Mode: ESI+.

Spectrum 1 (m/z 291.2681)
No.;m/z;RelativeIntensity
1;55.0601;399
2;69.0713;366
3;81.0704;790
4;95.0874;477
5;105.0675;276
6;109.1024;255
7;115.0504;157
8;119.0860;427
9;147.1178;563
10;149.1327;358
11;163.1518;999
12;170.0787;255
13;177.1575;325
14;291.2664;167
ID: Composition C20H35O+; not identified further. Some main peaks are unassigned, so the spectrum may be mixed. RT 20.4 min.

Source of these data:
Source given for the study: vinegar
Acquired on: Agilent 5977B,  TripleTOF5600
Material: commercial vinegar
Title: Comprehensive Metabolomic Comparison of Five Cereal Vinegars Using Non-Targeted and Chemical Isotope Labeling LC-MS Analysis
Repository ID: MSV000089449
